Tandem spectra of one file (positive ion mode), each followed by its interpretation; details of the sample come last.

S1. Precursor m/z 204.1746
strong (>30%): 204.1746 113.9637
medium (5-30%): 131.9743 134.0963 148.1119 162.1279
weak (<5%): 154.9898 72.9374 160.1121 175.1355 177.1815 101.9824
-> Ion formula probably C14H22N+. This scan alone may not settle the call. Retention 9.3 min.

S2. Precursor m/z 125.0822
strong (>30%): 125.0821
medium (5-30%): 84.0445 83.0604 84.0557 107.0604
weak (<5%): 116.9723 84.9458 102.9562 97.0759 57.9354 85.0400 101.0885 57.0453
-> Ion formula probably C5H9N4+. Retention 9.4 min.

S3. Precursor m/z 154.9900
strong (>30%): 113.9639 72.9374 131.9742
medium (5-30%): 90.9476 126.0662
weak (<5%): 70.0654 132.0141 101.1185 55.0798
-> Reads as inorganic or metal-containing ion. Estimated probability 0.80. Retention 9.4 min.

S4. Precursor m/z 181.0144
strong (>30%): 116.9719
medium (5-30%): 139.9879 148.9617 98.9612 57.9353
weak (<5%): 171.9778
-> Reads as inorganic or metal-containing ion. Estimated probability 0.80. Retention 9.4 min.

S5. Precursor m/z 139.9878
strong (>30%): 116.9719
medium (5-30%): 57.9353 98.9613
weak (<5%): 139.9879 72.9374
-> Reads as inorganic or metal-containing ion. Estimated probability 0.80. Retention 9.5 min.

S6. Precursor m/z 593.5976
strong (>30%): 310.3096 [C20H40NO+] 327.3358 [C20H43N2O+]
medium (5-30%): 309.3257 [C20H41N2+] 311.3121
weak (<5%): 476.3813 274.0264 67.0213
-> [M+H]+ of C38H76N2O2; probably CCCCCCCCCCCCCCCCCC(=O)NCCNC(=O)CCCCCCCCCCCCCCCCC or a near isomer. Likely class: Fatty Acyls. Estimated probability 0.75. Retention 9.5 min.
Possible structures for C38H76N2O2 [M+H]+ (probability): CCCCCCCCCCCCCCCCCC(=O)NCCNC(=O)CCCCCCCCCCCCCCCCC (0.75); something else (0.25)

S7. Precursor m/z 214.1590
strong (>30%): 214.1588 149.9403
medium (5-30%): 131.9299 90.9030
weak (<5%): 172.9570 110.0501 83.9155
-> Reads as inorganic or metal-containing ion. Estimated probability 0.80. Retention 9.5 min.

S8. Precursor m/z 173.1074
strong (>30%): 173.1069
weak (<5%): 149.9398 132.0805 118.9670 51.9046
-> Ion formula probably C11H13N2+. This scan alone may not settle the call. Retention 9.5 min.

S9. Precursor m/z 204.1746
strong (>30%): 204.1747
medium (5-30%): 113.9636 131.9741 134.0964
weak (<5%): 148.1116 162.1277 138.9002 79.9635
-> Ion formula probably C14H22N+. This scan alone may not settle the call. Retention 9.5 min.

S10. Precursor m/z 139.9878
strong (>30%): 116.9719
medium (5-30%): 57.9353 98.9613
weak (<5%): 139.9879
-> Reads as inorganic or metal-containing ion. Estimated probability 0.80. Retention 9.6 min.

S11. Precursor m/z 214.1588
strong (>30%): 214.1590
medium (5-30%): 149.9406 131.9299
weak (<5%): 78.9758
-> Reads as inorganic or metal-containing ion. This scan alone may not settle the call. Estimated probability 0.78. Retention 9.7 min.

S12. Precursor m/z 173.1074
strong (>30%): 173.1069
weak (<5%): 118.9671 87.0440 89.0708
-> The ion is C11H13N2+. This scan alone may not settle the call. Retention 9.7 min.

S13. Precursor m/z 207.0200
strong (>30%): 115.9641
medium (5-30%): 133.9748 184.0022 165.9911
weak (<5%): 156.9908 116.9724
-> Reads as inorganic or metal-containing ion. This scan alone may not settle the call. Estimated probability 0.78. Retention 9.7 min.

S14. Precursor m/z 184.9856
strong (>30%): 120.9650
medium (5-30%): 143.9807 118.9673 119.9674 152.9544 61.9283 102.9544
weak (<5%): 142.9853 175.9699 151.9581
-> Reads as inorganic or metal-containing ion. Estimated probability 0.80. Retention 9.7 min.

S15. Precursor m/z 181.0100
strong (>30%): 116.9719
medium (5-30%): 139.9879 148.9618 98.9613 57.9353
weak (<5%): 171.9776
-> Reads as inorganic or metal-containing ion. Estimated probability 0.80. Retention 9.8 min.

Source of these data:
Sample origin: Rattus
Acquired on: Q Exactive
Preparation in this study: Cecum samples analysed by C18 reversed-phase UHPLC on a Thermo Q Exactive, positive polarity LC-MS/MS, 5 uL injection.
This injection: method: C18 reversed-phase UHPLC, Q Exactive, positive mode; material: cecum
Project: SEED - Rat Cecum
